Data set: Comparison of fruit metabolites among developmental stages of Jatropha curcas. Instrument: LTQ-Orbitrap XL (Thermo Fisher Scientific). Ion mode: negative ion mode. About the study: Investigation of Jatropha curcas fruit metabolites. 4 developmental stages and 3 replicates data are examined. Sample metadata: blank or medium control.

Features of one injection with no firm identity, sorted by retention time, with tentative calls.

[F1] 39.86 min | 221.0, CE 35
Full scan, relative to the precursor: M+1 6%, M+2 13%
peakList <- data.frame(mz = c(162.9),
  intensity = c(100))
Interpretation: Ion formula C8H5Cl2O3-; adduct and structure open. The selected precursor is its M+2 isotope peak.

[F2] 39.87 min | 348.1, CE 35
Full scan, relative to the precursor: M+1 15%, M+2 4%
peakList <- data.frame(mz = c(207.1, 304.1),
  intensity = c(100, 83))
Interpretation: Best ion formula, uncertain: C16H18N3O4S-. This scan alone may not settle the call.

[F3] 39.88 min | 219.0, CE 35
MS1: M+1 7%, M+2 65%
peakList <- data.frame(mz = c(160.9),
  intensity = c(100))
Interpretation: Best ion formula, uncertain: C8H5Cl2O3-. This scan alone may not settle the call.

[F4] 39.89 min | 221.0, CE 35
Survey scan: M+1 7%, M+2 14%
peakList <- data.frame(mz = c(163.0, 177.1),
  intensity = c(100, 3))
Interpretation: Ion formula C8H5Cl2O3-; adduct and structure open. The selected precursor is its M+2 isotope peak.

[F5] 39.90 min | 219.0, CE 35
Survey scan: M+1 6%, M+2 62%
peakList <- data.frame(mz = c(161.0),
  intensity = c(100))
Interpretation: Ion formula C8H5Cl2O3-; adduct and structure open. This scan alone may not settle the call.

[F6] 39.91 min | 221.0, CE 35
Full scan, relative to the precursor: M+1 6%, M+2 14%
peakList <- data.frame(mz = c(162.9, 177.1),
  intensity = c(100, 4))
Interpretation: Ion formula C8H5Cl2O3-; adduct and structure open. The selected precursor is its M+2 isotope peak.

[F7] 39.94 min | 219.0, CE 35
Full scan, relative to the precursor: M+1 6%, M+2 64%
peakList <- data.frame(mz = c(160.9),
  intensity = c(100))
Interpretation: Best ion formula, uncertain: C8H5Cl2O3-. This scan alone may not settle the call.

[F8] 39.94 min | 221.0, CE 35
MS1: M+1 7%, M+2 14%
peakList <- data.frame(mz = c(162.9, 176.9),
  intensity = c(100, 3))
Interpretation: Ion formula C8H5Cl2O3-; adduct and structure open. The selected precursor is its M+2 isotope peak.

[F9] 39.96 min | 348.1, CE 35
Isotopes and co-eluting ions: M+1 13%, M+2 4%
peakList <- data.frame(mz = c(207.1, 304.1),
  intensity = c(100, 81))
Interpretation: Tentatively Ampicillin, CC1(C)SC2C(NC(=O)C(N)c3ccccc3)C(=O)N2C1C(=O)O or a related isomer (C16H19N3O4S, [M-H]-). This scan alone may not settle the call. (p = 0.56).
Ranked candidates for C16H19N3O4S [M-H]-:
- 0.56 Ampicillin, CC1(C)SC2C(NC(=O)C(N)c3ccccc3)C(=O)N2C1C(=O)O
- 0.06 CC1(C)SC2CN(NC(=O)Cc3ccccc3)C(=O)N2C1C(=O)O
- 0.06 Penicillin T, CC1(C)SC2C(NC(=O)Cc3ccc(N)cc3)C(=O)N2C1C(=O)O
- 0.04 cephradine, CC1=C(C(=O)O)N2C(=O)C(NC(=O)C(N)C3=CCC=CC3)C2SC1
- 0.28 other

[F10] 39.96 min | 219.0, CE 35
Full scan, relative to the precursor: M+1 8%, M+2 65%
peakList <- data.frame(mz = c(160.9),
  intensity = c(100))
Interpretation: Best ion formula, uncertain: C8H5Cl2O3-. This scan alone may not settle the call.

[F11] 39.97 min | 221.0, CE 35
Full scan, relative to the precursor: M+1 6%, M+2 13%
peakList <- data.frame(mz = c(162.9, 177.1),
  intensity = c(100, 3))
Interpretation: Best ion formula, uncertain: C8H5Cl2O3-. The selected precursor is its M+2 isotope peak.

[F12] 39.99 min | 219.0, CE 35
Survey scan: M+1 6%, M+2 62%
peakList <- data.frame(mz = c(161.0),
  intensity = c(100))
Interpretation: Best ion formula, uncertain: C8H5Cl2O3-.

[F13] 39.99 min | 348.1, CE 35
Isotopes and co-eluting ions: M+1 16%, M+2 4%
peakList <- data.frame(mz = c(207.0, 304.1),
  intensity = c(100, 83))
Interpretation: Tentatively Ampicillin, CC1(C)SC2C(NC(=O)C(N)c3ccccc3)C(=O)N2C1C(=O)O or a related isomer (C16H19N3O4S, [M-H]-). This scan alone may not settle the call. (p = 0.56).
Ranked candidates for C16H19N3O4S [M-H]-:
- 0.56 Ampicillin, CC1(C)SC2C(NC(=O)C(N)c3ccccc3)C(=O)N2C1C(=O)O
- 0.06 CC1(C)SC2CN(NC(=O)Cc3ccccc3)C(=O)N2C1C(=O)O
- 0.06 Penicillin T, CC1(C)SC2C(NC(=O)Cc3ccc(N)cc3)C(=O)N2C1C(=O)O
- 0.04 cephradine, CC1=C(C(=O)O)N2C(=O)C(NC(=O)C(N)C3=CCC=CC3)C2SC1
- 0.28 other

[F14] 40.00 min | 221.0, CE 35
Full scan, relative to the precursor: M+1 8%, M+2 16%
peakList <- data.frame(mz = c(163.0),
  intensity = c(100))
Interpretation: Ion formula C8H5Cl2O3-; adduct and structure open. The selected precursor is its M+2 isotope peak.

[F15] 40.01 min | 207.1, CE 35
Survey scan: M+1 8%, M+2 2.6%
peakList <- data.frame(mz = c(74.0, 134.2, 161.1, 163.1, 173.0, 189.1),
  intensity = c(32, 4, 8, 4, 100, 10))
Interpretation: Best ion formula, uncertain: C10H11N2OS-. Possibly formed in the source.

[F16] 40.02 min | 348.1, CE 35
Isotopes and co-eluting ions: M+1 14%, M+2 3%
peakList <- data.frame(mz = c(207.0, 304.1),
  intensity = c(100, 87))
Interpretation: Best ion formula, uncertain: C16H18N3O4S-. This scan alone may not settle the call.

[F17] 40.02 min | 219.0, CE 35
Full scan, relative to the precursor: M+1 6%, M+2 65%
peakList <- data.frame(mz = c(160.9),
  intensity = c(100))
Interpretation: Best ion formula, uncertain: C8H5Cl2O3-.

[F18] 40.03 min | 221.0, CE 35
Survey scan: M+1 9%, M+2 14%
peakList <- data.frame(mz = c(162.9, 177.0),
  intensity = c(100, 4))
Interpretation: Ion formula C8H5Cl2O3-; adduct and structure open. The selected precursor is its M+2 isotope peak.

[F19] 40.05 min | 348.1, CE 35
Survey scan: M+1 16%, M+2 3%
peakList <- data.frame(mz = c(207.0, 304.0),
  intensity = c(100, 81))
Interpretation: Tentatively Ampicillin, CC1(C)SC2C(NC(=O)C(N)c3ccccc3)C(=O)N2C1C(=O)O or a related isomer (C16H19N3O4S, [M-H]-). This scan alone may not settle the call. (p = 0.56).
Ranked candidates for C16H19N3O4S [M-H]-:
- 0.56 Ampicillin, CC1(C)SC2C(NC(=O)C(N)c3ccccc3)C(=O)N2C1C(=O)O
- 0.06 CC1(C)SC2CN(NC(=O)Cc3ccccc3)C(=O)N2C1C(=O)O
- 0.06 Penicillin T, CC1(C)SC2C(NC(=O)Cc3ccc(N)cc3)C(=O)N2C1C(=O)O
- 0.04 cephradine, CC1=C(C(=O)O)N2C(=O)C(NC(=O)C(N)C3=CCC=CC3)C2SC1
- 0.28 other

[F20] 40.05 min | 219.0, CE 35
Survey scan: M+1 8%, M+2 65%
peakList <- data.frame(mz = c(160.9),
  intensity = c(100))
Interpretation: Best ion formula, uncertain: C8H5Cl2O3-. This scan alone may not settle the call.

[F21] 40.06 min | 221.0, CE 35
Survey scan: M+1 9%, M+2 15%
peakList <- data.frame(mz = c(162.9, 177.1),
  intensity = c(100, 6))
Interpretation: Ion formula C8H5Cl2O3-; adduct and structure open. The selected precursor is its M+2 isotope peak.

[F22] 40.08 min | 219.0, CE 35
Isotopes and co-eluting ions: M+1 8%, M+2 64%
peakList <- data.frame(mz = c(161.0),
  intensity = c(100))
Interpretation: Best ion formula, uncertain: C8H5Cl2O3-.

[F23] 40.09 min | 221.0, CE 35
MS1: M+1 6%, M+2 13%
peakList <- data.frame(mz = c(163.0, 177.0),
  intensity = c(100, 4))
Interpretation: Ion formula C8H5Cl2O3-; adduct and structure open. The selected precursor is its M+2 isotope peak.

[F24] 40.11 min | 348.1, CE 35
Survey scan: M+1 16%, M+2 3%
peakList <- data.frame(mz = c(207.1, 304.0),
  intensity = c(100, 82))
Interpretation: Best ion formula, uncertain: C16H18N3O4S-. This scan alone may not settle the call.

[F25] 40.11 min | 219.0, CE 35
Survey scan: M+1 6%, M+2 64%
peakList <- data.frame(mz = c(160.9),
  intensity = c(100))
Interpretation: Best ion formula, uncertain: C8H5Cl2O3-. This scan alone may not settle the call.

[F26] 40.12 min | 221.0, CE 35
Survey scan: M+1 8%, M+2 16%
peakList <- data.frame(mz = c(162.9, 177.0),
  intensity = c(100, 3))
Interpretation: Best ion formula, uncertain: C8H5Cl2O3-. The selected precursor is its M+2 isotope peak.

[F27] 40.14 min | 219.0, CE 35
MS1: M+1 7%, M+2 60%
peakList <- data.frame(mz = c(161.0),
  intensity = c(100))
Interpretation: Best ion formula, uncertain: C8H5Cl2O3-.

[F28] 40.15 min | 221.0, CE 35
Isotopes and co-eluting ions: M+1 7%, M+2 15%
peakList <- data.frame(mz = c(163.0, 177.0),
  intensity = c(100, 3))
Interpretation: Best ion formula, uncertain: C8H5Cl2O3-. The selected precursor is its M+2 isotope peak.

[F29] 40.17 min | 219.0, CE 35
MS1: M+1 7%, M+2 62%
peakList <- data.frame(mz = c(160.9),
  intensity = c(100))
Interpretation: Best ion formula, uncertain: C8H5Cl2O3-. This scan alone may not settle the call.
